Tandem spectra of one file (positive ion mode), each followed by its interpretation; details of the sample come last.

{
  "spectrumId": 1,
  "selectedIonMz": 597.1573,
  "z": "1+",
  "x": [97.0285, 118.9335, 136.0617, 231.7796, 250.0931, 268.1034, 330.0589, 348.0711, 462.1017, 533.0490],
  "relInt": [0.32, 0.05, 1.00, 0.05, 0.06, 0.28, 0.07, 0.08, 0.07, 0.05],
  "assignment": ["C5H5O2+", "", "C5H6N5+", "", "", "", "", "", "", ""]
}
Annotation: Tentatively Nc1ncnc2c1ncn2C1OC(COP(=O)(O)OC2C(CO)OC(n3cnc4c(N)ncnc43)C2O)C(O)C1O or a related isomer (C20H25N10O10P, [M+H]+). Likely class: Purine nucleotides. Elutes at 5.2 min.
Possible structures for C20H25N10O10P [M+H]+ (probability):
- 0.32 Nc1ncnc2c1ncn2C1OC(COP(=O)(O)OC2C(CO)OC(n3cnc4c(N)ncnc43)C2O)C(O)C1O
- 0.10 Nc1ncnc2c1ncn2C1OC(COP(=O)(O)OC2C(O)C(CO)OC2n2cnc3c(N)ncnc32)C(O)C1O
- 0.04 Nc1ncnc2c1ncn2C1OC(COP(=O)(O)OCC2OC(n3cnc4c(N)ncnc43)C(O)C2O)C(O)C1O
- 0.04 COC1OC(n2cnc3c(N)ncnc32)C(O)C1OP(=O)(O)OCC1OC(n2cnc3c(N)ncnc32)C(O)C1O
- 0.50 something else

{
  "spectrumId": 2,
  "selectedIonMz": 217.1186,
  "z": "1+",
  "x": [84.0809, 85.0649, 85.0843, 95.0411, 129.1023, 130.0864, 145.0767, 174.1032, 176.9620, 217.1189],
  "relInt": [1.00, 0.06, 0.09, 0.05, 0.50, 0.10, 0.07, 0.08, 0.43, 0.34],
  "assignment": ["C5H10N+", "C5H9O+", "", "", "C6H13N2O+", "C6H12NO2+", "C9H9N2+", "", "", "C9H17N2O4+ precursor"]
}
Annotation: Ion C9H17N2O4+, likely [M+H]+ of C9H16N2O4; structure open. Likely class: Carboxylic acids and derivatives. Elutes at 5.2 min.

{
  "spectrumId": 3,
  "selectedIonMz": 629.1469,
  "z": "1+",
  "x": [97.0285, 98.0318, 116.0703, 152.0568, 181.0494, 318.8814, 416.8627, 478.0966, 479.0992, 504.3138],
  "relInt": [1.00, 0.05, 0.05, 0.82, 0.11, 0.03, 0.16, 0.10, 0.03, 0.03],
  "assignment": ["C5H5O2+", "", "C5H10NO2+", "C5H6N5O+", "", "", "", "", "", ""]
}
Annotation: Ion C20H26N10O12P+, likely [M+H]+ of C20H25N10O12P; structure open. Likely class: Purine nucleotides. Elutes at 5.2 min.
Possible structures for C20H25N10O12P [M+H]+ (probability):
- 0.26 Nc1nc2c(ncn2C2OC(COP(=O)(O)OC3C(CO)OC(n4cnc5c(=O)[nH]c(N)nc54)C3O)C(O)C2O)c(=O)[nH]1
- 0.15 Nc1nc2c(ncn2C2OC(COP(=O)(O)OC3C(O)C(CO)OC3n3cnc4c(=O)[nH]c(N)nc43)C(O)C2O)c(=O)[nH]1
- 0.09 Nc1nc2c(ncn2C2OC(COP(=O)(O)OCC3OC(n4cnc5c(=O)[nH]c(N)nc54)C(O)C3O)C(O)C2O)c(=O)[nH]1
- 0.50 something else

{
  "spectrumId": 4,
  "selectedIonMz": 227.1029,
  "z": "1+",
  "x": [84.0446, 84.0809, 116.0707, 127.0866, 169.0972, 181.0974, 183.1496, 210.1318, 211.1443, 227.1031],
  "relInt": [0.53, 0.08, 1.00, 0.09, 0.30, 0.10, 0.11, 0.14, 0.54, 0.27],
  "assignment": ["C4H6NO+", "C5H10N+", "C5H10NO2+", "C6H11N2O+", "C8H13N2O2+", "C9H13N2O2+", "", "", "", "C10H15N2O4+ precursor"]
}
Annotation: Tentatively PyroGlu-Pro, O=C1CCC(C(=O)N2CCCC2C(=O)O)N1 or a related isomer (C10H14N2O4, [M+H]+). Likely class: Carboxylic acids and derivatives. Elutes at 4.9 min.
Possible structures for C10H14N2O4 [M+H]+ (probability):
- 0.09 PyroGlu-Pro, O=C1CCC(C(=O)N2CCCC2C(=O)O)N1
- 0.04 CC1=NC(C(=O)N2CCCC2C(=O)O)CO1
- 0.87 something else

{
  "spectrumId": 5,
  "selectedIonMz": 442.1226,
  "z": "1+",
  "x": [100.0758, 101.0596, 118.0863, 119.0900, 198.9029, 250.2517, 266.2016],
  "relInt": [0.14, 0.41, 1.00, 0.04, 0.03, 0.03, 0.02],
  "assignment": ["C5H10NO+", "C5H9O2+", "C5H12NO2+", "", "", "", ""]
}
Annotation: Ion C14H25N3O11P+, likely [M+H]+ of C14H24N3O11P; structure open. This scan alone may not settle the call. Elutes at 5.0 min.

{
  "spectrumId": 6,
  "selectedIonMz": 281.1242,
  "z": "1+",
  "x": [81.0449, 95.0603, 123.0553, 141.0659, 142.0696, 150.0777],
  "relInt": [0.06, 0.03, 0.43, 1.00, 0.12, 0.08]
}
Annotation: Possibly a dimer of the ion at 141.0659. Candidate ion formulas, none certain: C12H17N4O4+ (score 0.81, explains 78%). If right, neutral C12H16N4O4, [M+H]+. Under C12H17N4O4+: main product ions: 141.0659 C6H9N2O2+, 123.0553 C6H7N2O+, 81.0449 C4H5N2+. Elutes at 4.9 min.

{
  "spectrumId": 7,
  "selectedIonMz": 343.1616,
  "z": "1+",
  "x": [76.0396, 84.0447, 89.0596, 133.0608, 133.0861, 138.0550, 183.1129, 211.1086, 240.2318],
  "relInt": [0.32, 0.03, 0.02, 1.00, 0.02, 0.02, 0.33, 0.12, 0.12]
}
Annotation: Fragments with one fitting formula: 76.0396 C2H6NO2+. Candidate ion formulas, none certain: C14H23N4O6+ (score 0.39, explains 73%). Elutes at 4.8 min.

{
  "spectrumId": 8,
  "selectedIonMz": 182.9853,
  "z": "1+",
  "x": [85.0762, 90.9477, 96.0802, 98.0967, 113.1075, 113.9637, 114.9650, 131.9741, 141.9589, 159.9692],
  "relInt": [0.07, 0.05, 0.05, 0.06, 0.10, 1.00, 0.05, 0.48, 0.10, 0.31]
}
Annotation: Reads as inorganic or metal-containing ion. Elutes at 5.0 min.

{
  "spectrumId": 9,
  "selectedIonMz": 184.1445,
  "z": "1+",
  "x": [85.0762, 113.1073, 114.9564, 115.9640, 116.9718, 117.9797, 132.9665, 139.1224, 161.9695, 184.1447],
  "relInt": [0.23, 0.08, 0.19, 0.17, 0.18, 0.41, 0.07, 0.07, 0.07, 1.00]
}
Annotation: Neutral losses: CH3NO to 139.1224. Fragments with one fitting formula: 139.1224 C8H15N2+, 113.1073 C6H13N2+, 85.0762 C4H9N2+. Elutes at 5.1 min.

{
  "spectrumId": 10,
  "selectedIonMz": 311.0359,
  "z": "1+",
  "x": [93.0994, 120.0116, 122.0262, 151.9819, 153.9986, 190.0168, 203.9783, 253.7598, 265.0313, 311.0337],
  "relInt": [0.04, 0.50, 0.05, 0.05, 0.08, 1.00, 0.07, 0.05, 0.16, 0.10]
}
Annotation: Neutral losses: CH2O2 to 265.0313. Candidate ion formulas, none certain: C9H15N2O6S2+ (score 0.51, explains 75%). If right, neutral C9H14N2O6S2, [M+H]+. Under C9H15N2O6S2+: fragments: 265.0313 C8H13N2O4S2+, 203.9783 C6H6NO3S2+, 190.0168 C6H8NO4S+, 153.9986 C3H8NO2S2+, 122.0262 C3H8NO2S+, 120.0116 C3H6NO2S+. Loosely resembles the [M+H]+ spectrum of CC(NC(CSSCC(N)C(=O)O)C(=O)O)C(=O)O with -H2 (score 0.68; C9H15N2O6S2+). Elutes at 5.1 min.

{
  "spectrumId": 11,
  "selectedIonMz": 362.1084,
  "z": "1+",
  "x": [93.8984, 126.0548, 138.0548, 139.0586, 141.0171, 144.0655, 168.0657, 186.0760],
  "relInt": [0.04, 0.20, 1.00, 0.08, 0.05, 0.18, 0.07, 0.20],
  "assignment": ["", "C6H8NO2+", "C7H8NO2+", "", "", "C6H10NO3+", "C8H10NO3+", "C8H12NO4+"]
}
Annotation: Tentatively CC(=O)NC1C(O)OC(CO)C(O)C1OC1OC(C(=O)O)=CC(O)C1O (C14H21NO11, [M+H-H2O]+). Likely class: Organooxygen compounds. Elutes at 4.8 min.
Possible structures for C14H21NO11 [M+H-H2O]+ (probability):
- 0.60 CC(=O)NC1C(O)OC(CO)C(O)C1OC1OC(C(=O)O)=CC(O)C1O
- 0.09 CC(=O)NC1C(O)OC(CO)C(OC2OC(C(=O)O)=CC(O)C2O)C1O
- 0.07 CC(=O)NC(C=O)C(OC1OC(C(=O)O)=CC(O)C1O)C(O)C(O)CO
- 0.06 CC(=O)NC1C(OCC(O)C2OC(=O)C(O)=C2O)OC(CO)C(O)C1O
- 0.18 something else

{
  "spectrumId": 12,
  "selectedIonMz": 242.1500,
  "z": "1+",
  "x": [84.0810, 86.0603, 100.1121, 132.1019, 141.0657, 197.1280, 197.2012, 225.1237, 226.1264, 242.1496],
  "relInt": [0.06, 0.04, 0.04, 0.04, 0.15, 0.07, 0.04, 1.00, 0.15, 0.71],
  "assignment": ["C5H10N+", "C4H8NO+", "", "", "C6H9N2O2+", "C10H17N2O2+", "", "C11H17N2O3+", "", "C11H20N3O3+ precursor"]
}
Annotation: Tentatively CC(C)CC1NC(=O)C(CCC(N)=O)NC1=O or a related isomer (C11H19N3O3, [M+H]+). Likely class: Carboxylic acids and derivatives. Elutes at 5.2 min.
Possible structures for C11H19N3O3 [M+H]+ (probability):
- 0.69 CC(C)CC1NC(=O)C(CCC(N)=O)NC1=O
- 0.31 something else

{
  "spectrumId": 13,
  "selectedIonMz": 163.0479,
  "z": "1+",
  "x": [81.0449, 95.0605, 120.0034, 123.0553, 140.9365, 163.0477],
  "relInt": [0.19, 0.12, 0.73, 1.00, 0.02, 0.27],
  "assignment": ["C4H5N2+", "C5H7N2+", "", "C6H7N2O+", "", "C6H8N2NaO2+ precursor"]
}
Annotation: Best ion formula, uncertain: C6H8N2NaO2+. Another ion of the same compound would help confirm this. Elutes at 4.9 min.

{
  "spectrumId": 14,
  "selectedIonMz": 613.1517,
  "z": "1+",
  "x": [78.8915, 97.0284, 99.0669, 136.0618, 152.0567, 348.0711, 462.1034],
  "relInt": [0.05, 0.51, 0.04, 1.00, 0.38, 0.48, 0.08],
  "assignment": ["", "C5H5O2+", "", "C5H6N5+", "C5H6N5O+", "", ""]
}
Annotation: Ion C20H26N10O11P+, likely [M+H]+ of C20H25N10O11P; structure open. Likely class: Purine nucleotides. Elutes at 5.1 min.
Possible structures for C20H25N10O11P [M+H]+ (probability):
- 0.14 Nc1nc2c(ncn2C2OC(CO)C(OP(=O)(O)OCC3OC(n4cnc5c(N)ncnc54)C(O)C3O)C2O)c(=O)[nH]1
- 0.10 Nc1nc2c(ncn2C2OC(CO)C(O)C2OP(=O)(O)OCC2OC(n3cnc4c(N)ncnc43)C(O)C2O)c(=O)[nH]1
- 0.08 Nc1nc2c(ncn2C2OC(COP(=O)(O)OC3C(CO)OC(n4cnc5c(N)ncnc54)C3O)C(O)C2O)c(=O)[nH]1
- 0.68 something else

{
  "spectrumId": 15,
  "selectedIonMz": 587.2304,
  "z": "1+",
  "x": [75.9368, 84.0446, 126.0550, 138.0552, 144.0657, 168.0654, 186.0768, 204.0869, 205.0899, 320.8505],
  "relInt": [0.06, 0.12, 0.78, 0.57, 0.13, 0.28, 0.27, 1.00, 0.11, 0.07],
  "assignment": ["", "C4H6NO+", "C6H8NO2+", "C7H8NO2+", "C6H10NO3+", "C8H10NO3+", "C8H12NO4+", "C8H14NO5+", "", ""]
}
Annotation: Ion C22H39N2O16+, likely [M+H]+ of C22H38N2O16; structure open. Likely class: Organooxygen compounds. Elutes at 4.9 min.
Possible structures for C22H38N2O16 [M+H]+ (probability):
- 0.22 beta-Gal-(1->3)-[beta-GlcNAc-(1->6)]-GalNAc, CC(=O)NC1C(OCC2OC(O)C(NC(C)=O)C(OC3OC(CO)C(O)C(O)C3O)C2O)OC(CO)C(O)C1O
- 0.78 something else

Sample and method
Organism or sample type: Homo sapiens
Instrument: Q Exactive
Study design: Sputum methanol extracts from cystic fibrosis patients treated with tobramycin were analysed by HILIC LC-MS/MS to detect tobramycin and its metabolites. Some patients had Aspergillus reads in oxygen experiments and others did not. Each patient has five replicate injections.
Sample metadata: material: sputum; treatment: tobramycin; method: HILIC positive DDA Q Exactive; extract: methanol, then water/methanol 4:1; clinical group: cystic fibrosis; aspergillus reads: absent
Title: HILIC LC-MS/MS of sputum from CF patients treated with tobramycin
Tags: Cystic fibrosis, HILIC, Sputum
